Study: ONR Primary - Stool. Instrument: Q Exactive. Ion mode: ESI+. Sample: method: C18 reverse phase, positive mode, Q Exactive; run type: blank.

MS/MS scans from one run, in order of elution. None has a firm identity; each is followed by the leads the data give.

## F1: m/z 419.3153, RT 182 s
strong (>30%): 71.0858 [C5H11+] 57.0704 [C4H9+] 149.0232 [C8H5O3+] 85.1013 [C6H13+]
medium (5-30%): 91.9147
Assignment: Ion C26H43O4+, likely [M+H]+ of C26H42O4; structure open. Confidence 0.97.
Structure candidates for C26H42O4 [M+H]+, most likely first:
  0.30 Diisononyl phthalate, CC(C)CCCCCCOC(=O)c1ccccc1C(=O)OCCCCCCC(C)C
  0.05 Bis(3,5,5-trimethylhexyl) phthalate, CC(CCOC(=O)c1ccccc1C(=O)OCCC(C)CC(C)(C)C)CC(C)(C)C
  0.03 bis(2,4-dimethylheptyl) benzene-1,2-dicarboxylate, CCCC(C)CC(C)COC(=O)c1ccccc1C(=O)OCC(C)CC(C)CCC
  0.62 something else

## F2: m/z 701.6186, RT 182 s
strong (>30%): 384.3259 [C26H42NO+] 105.0698 [C8H9+] 401.3524 [C26H45N2O+] 131.0854 [C10H11+] 117.0698 [C9H9+]
medium (5-30%): 355.2996 [C25H39O+] 145.1009 [C11H13+] 385.3291 665.5945 [C44H77N2O2+ (2 H2O lost)] 367.2997 [C26H39O+] 143.0849 [C11H11+] 402.3564 95.0855 [C7H11+] 159.1170 [C12H15+]
weak (<5%): 173.1321 [C13H17+] 187.1479 [C14H19+] 81.0700 [C6H9+] 91.0538 [C7H7+]
Assignment: Tentatively CCCCCCC(O)CCCCCCCCCCC(=O)NCc1cccc(CNC(=O)CCCCCCCCCCC(O)CCCCCC)c1 or a related isomer (C44H80N2O4, [M+H]+). Likely class: Fatty Acyls. Confidence 0.53.
Structure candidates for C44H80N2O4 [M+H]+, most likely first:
  0.53 CCCCCCC(O)CCCCCCCCCCC(=O)NCc1cccc(CNC(=O)CCCCCCCCCCC(O)CCCCCC)c1
  0.47 something else

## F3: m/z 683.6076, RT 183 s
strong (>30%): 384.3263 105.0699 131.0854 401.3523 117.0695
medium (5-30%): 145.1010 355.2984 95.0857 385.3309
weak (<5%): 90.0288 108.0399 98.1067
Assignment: Tentative formulas, best first: C44H79N2O3+, score 0.70. Top candidate: [M+H]+ of C44H78N2O3. Assuming C44H79N2O3+: fragments: 401.3523 C26H45N2O+, 384.3263 C26H42NO+, 355.2984 C25H39O+, 145.1010 C11H13+, 131.0854 C10H11+, 117.0695 C9H9+, 105.0699 C8H9+, 95.0857 C7H11+. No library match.

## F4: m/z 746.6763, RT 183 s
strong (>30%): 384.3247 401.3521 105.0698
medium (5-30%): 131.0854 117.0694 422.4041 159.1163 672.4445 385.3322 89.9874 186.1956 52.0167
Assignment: Tentative formulas, best first: C46H88N3O4+, score 0.54. Assuming C46H88N3O4+: peaks explained: 401.3521 C26H45N2O+, 385.3322 C23H45O4+, 384.3247 C26H42NO+, 186.1956 C10H24N3+, 159.1163 C12H15+, 131.0854 C10H11+, 117.0694 C9H9+, 105.0698 C8H9+. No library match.

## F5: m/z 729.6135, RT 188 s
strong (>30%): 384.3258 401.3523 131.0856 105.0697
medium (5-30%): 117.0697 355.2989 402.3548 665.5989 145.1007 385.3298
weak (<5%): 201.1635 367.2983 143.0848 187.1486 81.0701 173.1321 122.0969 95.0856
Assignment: Tentative formulas, best first: C45H81N2O5+, score 0.23. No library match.

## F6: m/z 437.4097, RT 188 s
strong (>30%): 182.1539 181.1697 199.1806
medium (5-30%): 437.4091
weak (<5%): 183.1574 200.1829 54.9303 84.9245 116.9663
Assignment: Tentative formulas, best first: C27H53N2O2+, score 0.83. Top candidate: [M+H]+ of C27H52N2O2. Assuming C27H53N2O2+: main product ions: 199.1806 C11H23N2O+, 182.1539 C11H20NO+, 181.1697 C11H21N2+. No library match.

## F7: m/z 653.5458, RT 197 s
strong (>30%): 282.2785 [C18H36NO+] 306.2793 [C20H36NO+]
medium (5-30%): 324.2897 [C20H38NO2+] 281.2959 [C18H37N2+] 299.3049 [C18H39N2O+] 440.1021 305.2964 [C20H37N2+] 341.1670 468.7352 59.9390
Assignment: Ion C38H73N2O6+, likely [M+H]+ of C38H72N2O6; structure open. Confidence 0.74.

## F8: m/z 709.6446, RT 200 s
strong (>30%): 100.1120 [C6H14N+] 381.3831 [C24H49N2O+] 645.6294 [C42H81N2O2+ (CH2O2 + H2O lost)]
medium (5-30%): 364.3571 [C24H46NO+] 382.3895 159.8646
weak (<5%): 68.0428
Assignment: Tentative composition C43H85N2O5+. Confidence 0.82.

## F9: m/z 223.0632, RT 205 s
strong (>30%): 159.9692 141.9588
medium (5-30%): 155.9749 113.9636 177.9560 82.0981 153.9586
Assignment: Reads as inorganic or metal-containing ion. Confidence 0.80.

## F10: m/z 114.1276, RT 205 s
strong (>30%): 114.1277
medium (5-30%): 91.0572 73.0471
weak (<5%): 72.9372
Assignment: Composition C7H16N+; not identified further.

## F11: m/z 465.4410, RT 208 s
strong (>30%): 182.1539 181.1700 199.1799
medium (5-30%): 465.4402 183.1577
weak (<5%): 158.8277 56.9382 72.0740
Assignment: Tentative formulas, best first: C29H57N2O2+, score 0.86. Top candidate: [M+H]+ of C29H56N2O2. Assuming C29H57N2O2+: assigned ions: 199.1799 C11H23N2O+, 182.1539 C11H20NO+, 181.1700 C11H21N2+. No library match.

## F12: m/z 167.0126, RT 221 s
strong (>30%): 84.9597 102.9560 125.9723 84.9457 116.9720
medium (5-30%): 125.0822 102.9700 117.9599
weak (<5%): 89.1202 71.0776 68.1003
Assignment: Reads as inorganic or metal-containing ion. Confidence 0.80.

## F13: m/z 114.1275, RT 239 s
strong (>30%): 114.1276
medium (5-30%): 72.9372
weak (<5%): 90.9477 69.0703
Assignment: Composition C7H16N+; not identified further.

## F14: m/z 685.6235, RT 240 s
strong (>30%): 105.0697 [C8H9+] 386.3386 384.3283
medium (5-30%): 401.3523 [C26H45N2O+] 131.0850 [C10H11+] 117.0698 [C9H9+] 403.3683 [C26H47N2O+] 341.1715 500.4904 342.2071 145.1010 [C11H13+]
Assignment: Ion C44H81N2O3+, likely [M+H]+ of C44H80N2O3; structure open. Likely class: Fatty Acyls. Confidence 0.83.
Structure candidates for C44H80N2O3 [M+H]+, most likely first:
  0.30 CCCCCCCCCCCCCCCCCC(=O)NCc1cccc(CNC(=O)CCCCCCCCCCC(O)CCCCCC)c1
  0.70 something else

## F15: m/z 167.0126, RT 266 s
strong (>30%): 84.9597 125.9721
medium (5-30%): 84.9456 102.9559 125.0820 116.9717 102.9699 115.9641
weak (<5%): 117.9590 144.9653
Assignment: Reads as inorganic or metal-containing ion. Confidence 0.80.

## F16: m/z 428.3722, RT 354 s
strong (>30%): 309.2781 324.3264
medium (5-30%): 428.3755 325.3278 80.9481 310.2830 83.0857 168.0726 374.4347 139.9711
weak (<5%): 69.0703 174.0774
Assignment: Tentative formulas, best first: C25H50NO4+, score 0.79. Assuming C25H50NO4+: fragment formulas: 324.3264 C21H42NO+, 309.2781 C20H37O2+, 83.0857 C6H11+, 69.0703 C5H9+. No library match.

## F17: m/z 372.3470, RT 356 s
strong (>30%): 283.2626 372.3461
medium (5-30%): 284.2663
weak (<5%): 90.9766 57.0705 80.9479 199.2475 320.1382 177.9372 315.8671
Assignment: Tentative formulas, best first: C22H46NO3+, score 0.76. Top candidate: [M+H]+ of C22H45NO3. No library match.

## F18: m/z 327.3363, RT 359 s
strong (>30%): 310.3098 [C20H40NO+ (NH3 lost)]
medium (5-30%): 311.3133 327.3375 [C20H43N2O+ precursor]
weak (<5%): 263.8910 263.8652 82.9447 179.8963 80.9480
Assignment: Tentatively N-(2-aminoethyl)octadecanamide, CCCCCCCCCCCCCCCCCC(=O)NCCN or a related isomer (C20H42N2O, [M+H]+). Confidence 0.67.
Structure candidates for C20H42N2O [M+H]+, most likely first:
  0.67 N-(2-aminoethyl)octadecanamide, CCCCCCCCCCCCCCCCCC(=O)NCCN
  0.33 something else

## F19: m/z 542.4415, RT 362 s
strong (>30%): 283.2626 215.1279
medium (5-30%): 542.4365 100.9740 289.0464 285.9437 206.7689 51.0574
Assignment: Tentative formulas, best first: C31H60NO6+, score 0.58. Assuming C31H60NO6+: fragment formulas: 283.2626 C18H35O2+, 215.1279 C11H19O4+. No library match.

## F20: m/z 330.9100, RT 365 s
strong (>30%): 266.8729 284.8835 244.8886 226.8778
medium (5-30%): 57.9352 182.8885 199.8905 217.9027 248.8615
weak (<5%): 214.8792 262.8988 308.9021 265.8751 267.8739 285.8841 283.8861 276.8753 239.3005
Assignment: Reads as inorganic or metal-containing ion. Confidence 0.80.

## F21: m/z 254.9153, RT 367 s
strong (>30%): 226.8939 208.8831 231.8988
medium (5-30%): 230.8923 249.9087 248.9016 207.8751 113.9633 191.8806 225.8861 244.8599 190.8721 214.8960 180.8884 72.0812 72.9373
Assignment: Reads as inorganic or metal-containing ion. Confidence 0.80.

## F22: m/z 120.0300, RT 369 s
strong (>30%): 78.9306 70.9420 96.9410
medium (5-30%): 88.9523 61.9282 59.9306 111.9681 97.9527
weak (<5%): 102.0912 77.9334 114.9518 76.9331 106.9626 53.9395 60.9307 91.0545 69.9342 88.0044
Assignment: Reads as inorganic or metal-containing ion. Confidence 0.80.

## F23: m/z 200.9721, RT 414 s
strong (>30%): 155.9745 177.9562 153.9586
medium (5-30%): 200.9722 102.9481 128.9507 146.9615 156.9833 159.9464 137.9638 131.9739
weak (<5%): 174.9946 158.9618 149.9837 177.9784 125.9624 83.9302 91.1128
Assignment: Reads as inorganic or metal-containing ion. Confidence 0.80.

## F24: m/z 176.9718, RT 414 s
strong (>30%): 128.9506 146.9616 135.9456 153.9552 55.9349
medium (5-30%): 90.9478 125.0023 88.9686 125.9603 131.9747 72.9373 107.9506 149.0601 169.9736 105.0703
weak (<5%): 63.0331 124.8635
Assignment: Reads as inorganic or metal-containing ion. Confidence 0.80.

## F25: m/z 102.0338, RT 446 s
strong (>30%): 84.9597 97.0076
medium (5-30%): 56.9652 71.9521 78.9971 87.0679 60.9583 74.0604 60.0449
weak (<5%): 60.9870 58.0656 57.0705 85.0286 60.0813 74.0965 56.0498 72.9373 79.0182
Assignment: No confident formula. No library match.
